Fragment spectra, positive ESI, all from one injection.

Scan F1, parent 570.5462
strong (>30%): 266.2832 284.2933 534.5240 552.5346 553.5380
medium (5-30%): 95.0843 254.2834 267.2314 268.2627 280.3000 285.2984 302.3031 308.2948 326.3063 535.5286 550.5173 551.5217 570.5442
The ion is C35H72NO4+. Likely class: Sphingolipids. Elutes at 10.2 min.
Assigned peaks: 95.0843 C7H11+; 254.2834 C17H36N+; 266.2832 C18H36N+; 268.2627 C17H34NO+; 284.2933 C18H38NO+; 302.3031 C18H40NO2+; 570.5442 C35H72NO4+ precursor

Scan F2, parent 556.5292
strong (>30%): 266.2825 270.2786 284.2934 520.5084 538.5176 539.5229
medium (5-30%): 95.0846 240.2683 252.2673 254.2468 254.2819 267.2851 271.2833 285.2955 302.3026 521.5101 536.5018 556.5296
Likely formula C34H69NO4 ([M+H]+, ion C34H70NO4+). Likely class: Sphingolipids. Elutes at 10.1 min.
Assigned peaks: 95.0846 C7H11+; 252.2673 C17H34N+; 254.2468 C16H32NO+; 254.2819 C17H36N+; 266.2825 C18H36N+; 284.2934 C18H38NO+; 302.3026 C18H40NO2+; 538.5176 C34H68NO3+ loss of H2O; 556.5296 C34H70NO4+ precursor

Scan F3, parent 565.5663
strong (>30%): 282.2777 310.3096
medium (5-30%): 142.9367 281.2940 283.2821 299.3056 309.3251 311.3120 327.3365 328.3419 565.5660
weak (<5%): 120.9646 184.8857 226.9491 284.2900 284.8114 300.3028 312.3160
[M+H]+ of C36H72N2O2; probably N-[2-(hexadecanoylamino)ethyl]octadecanamide, CCCCCCCCCCCCCCCCCC(=O)NCCNC(=O)CCCCCCCCCCCCCCC or a near isomer. Likely class: Fatty Acyls. Elutes at 9.4 min.
Chance of each structure for C36H72N2O2 [M+H]+: 73% N-[2-(hexadecanoylamino)ethyl]octadecanamide, CCCCCCCCCCCCCCCCCC(=O)NCCNC(=O)CCCCCCCCCCCCCCC; 27% something else
Assigned peaks: 281.2940 C18H37N2+; 282.2777 C18H36NO+; 309.3251 C20H41N2+; 310.3096 C20H40NO+; 565.5660 C36H73N2O2+ precursor

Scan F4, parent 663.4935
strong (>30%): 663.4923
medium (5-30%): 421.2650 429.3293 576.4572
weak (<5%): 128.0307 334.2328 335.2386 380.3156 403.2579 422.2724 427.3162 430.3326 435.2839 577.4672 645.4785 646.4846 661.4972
Ranked ion formulas (unconfirmed): C38H67N2O7+ (score 0.09, explains 91%). Precursor loses H2O to 645.4785. Elutes at 9.8 min.

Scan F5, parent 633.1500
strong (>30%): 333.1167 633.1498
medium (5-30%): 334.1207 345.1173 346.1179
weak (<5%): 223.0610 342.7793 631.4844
Likely siloxane background ion. This scan alone may not settle the call. Elutes at 8.8 min.

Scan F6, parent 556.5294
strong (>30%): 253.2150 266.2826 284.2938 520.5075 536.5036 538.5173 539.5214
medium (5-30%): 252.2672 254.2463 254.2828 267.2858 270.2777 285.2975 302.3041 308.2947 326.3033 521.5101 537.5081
Likely the lipid Cer 34:0;O3 (C34H69NO4, [M+H]+). Elutes at 10.1 min.
Assigned peaks: 252.2672 C17H34N+; 253.2150 C16H29O2+; 254.2463 C16H32NO+; 254.2828 C17H36N+; 266.2826 C18H36N+; 270.2777 C17H36NO+; 284.2938 C18H38NO+; 302.3041 C18H40NO2+; 326.3033 C20H40NO2+; 520.5075 C34H66NO2+ loss of 2 H2O; 538.5173 C34H68NO3+ loss of H2O

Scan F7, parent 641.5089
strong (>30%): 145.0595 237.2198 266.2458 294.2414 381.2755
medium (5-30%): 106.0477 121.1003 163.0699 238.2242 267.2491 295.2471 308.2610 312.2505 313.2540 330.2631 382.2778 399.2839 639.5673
Likely formula C36H68N2O7 ([M+H]+, ion C36H69N2O7+). Likely class: Carboxylic acids and derivatives. Elutes at 9.8 min.
Chance of each structure for C36H68N2O7 [M+H]+: 21% Topostin D (D640), CCCCCCCCCCCCCC(CC(=O)NCC(=O)NC(CO)C(=O)O)OC(=O)CCCCCCCCCCCC(C)C; 20% CC(C)CCCCCCCCCCCC(=O)OC(CCCCCCCCCCC(C)C)CC(=O)NCC(=O)NC(CO)C(=O)O; 13% NAGlySer 15:0/16:0, CCCCCCCCCCCCCCC(=O)OC(CCCCCCCC)CCCCCCC(=O)NCC(=O)NC(CO)C(=O)O; 46% something else
Assigned peaks: 106.0477 C3H8NO3+; 121.1003 C9H13+; 145.0595 C5H9N2O3+; 163.0699 C5H11N2O4+; 237.2198 C16H29O+; 266.2458 C17H32NO+; 294.2414 C18H32NO2+; 312.2505 C18H34NO3+; 399.2839 C21H39N2O5+

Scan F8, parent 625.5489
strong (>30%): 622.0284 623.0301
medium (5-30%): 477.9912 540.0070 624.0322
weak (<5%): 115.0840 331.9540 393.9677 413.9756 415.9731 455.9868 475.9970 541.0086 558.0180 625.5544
The ion is C37H73N2O5+. Much of the strong signal is not assigned to this ion. Elutes at 9.2 min.

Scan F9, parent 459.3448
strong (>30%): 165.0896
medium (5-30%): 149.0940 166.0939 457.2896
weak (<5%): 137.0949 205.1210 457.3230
Likely formula C29H46O4 ([M+H]+, ion C29H47O4+). Likely class: Prenol lipids. Elutes at 7.1 min.
Assigned peaks: 137.0949 C9H13O+; 149.0940 C10H13O+; 165.0896 C10H13O2+

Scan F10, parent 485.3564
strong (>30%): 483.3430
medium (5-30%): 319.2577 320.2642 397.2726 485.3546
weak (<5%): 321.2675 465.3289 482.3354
Tentative composition C29H50NaO4+. Another ion of the same compound would help confirm this. Elutes at 7.4 min.

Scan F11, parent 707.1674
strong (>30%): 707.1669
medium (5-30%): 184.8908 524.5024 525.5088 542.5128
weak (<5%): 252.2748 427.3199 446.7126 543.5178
Likely siloxane background ion. This scan alone may not settle the call. Elutes at 9.3 min.

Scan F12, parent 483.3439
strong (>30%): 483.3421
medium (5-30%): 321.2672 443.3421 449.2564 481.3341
Tentative composition C31H47O4+. This scan alone may not settle the call. Elutes at 7.4 min.

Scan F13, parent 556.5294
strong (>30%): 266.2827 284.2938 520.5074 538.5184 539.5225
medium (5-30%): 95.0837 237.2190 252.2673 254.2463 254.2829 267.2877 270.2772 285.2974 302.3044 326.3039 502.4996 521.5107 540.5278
The ion is C34H70NO4+. Likely class: Sphingolipids. Elutes at 10.1 min.
Assigned peaks: 95.0837 C7H11+; 237.2190 C16H29O+; 252.2673 C17H34N+; 254.2463 C16H32NO+; 254.2829 C17H36N+; 266.2827 C18H36N+; 270.2772 C17H36NO+; 284.2938 C18H38NO+; 302.3044 C18H40NO2+; 326.3039 C20H40NO2+; 520.5074 C34H66NO2+ loss of 2 H2O

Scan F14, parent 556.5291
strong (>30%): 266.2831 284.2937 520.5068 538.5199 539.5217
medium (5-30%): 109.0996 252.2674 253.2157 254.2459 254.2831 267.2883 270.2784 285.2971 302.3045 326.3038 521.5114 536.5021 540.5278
The ion is C34H70NO4+. Likely class: Sphingolipids. Elutes at 10.1 min.
Assigned peaks: 109.0996 C8H13+; 252.2674 C17H34N+; 254.2459 C16H32NO+; 254.2831 C17H36N+; 266.2831 C18H36N+; 270.2784 C17H36NO+; 284.2937 C18H38NO+; 302.3045 C18H40NO2+; 326.3038 C20H40NO2+; 520.5068 C34H66NO2+ loss of 2 H2O

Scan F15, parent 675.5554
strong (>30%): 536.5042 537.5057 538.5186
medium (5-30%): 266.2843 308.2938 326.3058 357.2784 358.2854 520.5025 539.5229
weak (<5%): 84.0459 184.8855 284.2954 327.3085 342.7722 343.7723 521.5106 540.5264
Tentative composition C42H75O6+. This scan alone may not settle the call. Elutes at 9.6 min.

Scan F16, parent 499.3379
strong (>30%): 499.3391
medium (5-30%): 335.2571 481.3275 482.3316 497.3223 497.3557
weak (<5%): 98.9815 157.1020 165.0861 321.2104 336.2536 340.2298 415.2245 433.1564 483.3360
Precursor loses H2O to 481.3275. Elutes at 7.0 min.

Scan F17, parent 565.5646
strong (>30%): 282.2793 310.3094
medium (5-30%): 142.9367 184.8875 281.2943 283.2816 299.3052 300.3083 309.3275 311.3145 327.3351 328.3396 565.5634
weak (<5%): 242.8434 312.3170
Tentative composition C36H73N2O2+. The call may need more than this one scan. Elutes at 9.4 min.

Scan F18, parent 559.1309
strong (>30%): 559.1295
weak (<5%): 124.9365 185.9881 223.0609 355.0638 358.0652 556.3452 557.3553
Likely siloxane background ion. This scan alone may not settle the call. Elutes at 8.2 min.

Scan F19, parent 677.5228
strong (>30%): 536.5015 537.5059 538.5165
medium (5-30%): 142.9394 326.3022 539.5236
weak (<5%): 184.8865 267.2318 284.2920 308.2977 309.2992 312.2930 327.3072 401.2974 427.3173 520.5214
A weak lead: PE-Cer 34:1;O3, C36H73N2O7P, [M+H]+. Elutes at 9.3 min.
Assigned peaks: 326.3022 C20H40NO2+; 536.5015 C34H66NO3+; 538.5165 C34H68NO3+

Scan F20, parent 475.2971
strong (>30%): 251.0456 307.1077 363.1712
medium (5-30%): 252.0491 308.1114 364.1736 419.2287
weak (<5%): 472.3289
Likely formula C28H43O4P ([M+H]+, ion C28H44O4P+). Likely class: Organic phosphoric acids and derivatives. Elutes at 7.7 min.
Chance of each structure for C28H43O4P [M+H]+: 30% bis(2,4-ditert-butylphenyl) hydrogen phosphate, CC(C)(C)c1ccc(OP(=O)(O)Oc2ccc(C(C)(C)C)cc2C(C)(C)C)c(C(C)(C)C)c1; 7% bis(2,6-ditert-butylphenyl) hydrogen phosphate, CC(C)(C)c1cccc(C(C)(C)C)c1OP(=O)(O)Oc1c(C(C)(C)C)cccc1C(C)(C)C; 4% CC(C)(C)CC(C)(C)c1ccc(OP(=O)(O)Oc2ccc(C(C)(C)CC(C)(C)C)cc2)cc1; 3% bis(3,5-ditert-butylphenyl) hydrogen phosphate, CC(C)(C)c1cc(OP(=O)(O)Oc2cc(C(C)(C)C)cc(C(C)(C)C)c2)cc(C(C)(C)C)c1; 56% something else
Assigned peaks: 307.1077 C16H20O4P+; 363.1712 C20H28O4P+; 419.2287 C24H36O4P+ loss of C4H8

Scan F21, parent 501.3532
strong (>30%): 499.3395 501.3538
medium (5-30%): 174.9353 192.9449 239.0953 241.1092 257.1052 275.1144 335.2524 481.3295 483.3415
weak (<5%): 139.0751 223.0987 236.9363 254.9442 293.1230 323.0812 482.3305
Tentative composition C29H50NaO5+. Elutes at 6.7 min.

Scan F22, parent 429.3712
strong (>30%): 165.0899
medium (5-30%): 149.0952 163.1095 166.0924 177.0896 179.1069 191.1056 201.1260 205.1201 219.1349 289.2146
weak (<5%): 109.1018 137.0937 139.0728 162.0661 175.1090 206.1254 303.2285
Likely formula C29H48O2 ([M+H]+, ion C29H49O2+). Likely class: Prenol lipids. Elutes at 9.7 min.
Chance of each structure for C29H48O2 [M+H]+: 30% C=C(C)CCCC(C)CCCC(C)CCCC1(C)CCc2c(C)c(O)c(C)c(C)c2O1; 3% C=C(C)C(CCC(C)CCCC(C)C)CCC1(C)CCc2c(C)c(O)c(C)c(C)c2O1; 67% something else
Assigned peaks: 137.0937 C9H13O+; 139.0728 C8H11O2+; 149.0952 C10H13O+; 163.1095 C11H15O+; 165.0899 C10H13O2+; 175.1090 C12H15O+; 177.0896 C11H13O2+; 191.1056 C12H15O2+; 201.1260 C14H17O+; 205.1201 C13H17O2+; 219.1349 C14H19O2+; 289.2146 C19H29O2+; 303.2285 C20H31O2+

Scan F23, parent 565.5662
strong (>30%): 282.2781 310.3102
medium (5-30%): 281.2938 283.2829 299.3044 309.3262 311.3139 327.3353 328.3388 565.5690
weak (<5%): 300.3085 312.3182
[M+H]+ of C36H72N2O2; probably N-[2-(hexadecanoylamino)ethyl]octadecanamide, CCCCCCCCCCCCCCCCCC(=O)NCCNC(=O)CCCCCCCCCCCCCCC or a near isomer. Likely class: Fatty Acyls. Elutes at 9.5 min.
Chance of each structure for C36H72N2O2 [M+H]+: 73% N-[2-(hexadecanoylamino)ethyl]octadecanamide, CCCCCCCCCCCCCCCCCC(=O)NCCNC(=O)CCCCCCCCCCCCCCC; 27% something else
Assigned peaks: 281.2938 C18H37N2+; 282.2781 C18H36NO+; 299.3044 C18H39N2O+; 327.3353 C20H43N2O+

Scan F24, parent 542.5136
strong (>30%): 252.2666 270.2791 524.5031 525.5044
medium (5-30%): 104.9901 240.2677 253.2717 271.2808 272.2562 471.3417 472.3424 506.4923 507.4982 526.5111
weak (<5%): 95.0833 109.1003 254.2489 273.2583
Tentative composition C33H68NO4+. This scan alone may not settle the call. Elutes at 10.1 min.

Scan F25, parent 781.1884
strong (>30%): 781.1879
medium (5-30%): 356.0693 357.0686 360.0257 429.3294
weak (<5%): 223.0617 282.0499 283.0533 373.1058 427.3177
Likely siloxane background ion. This scan alone may not settle the call. Elutes at 9.8 min.

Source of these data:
Species: Homo sapiens
MS platform: maXis
Preparation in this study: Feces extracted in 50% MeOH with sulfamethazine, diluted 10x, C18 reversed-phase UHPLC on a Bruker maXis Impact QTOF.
This injection: method: C18 RP-UHPLC, Bruker maXis Impact; material: feces; treatment: no buffer; clinical group: HIV infection with opioid and methamphetamine addiction; extract: 50% methanol
Data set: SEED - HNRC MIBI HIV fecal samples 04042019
Tags: CMI, SEED, HIV, fecal, Human
Accession: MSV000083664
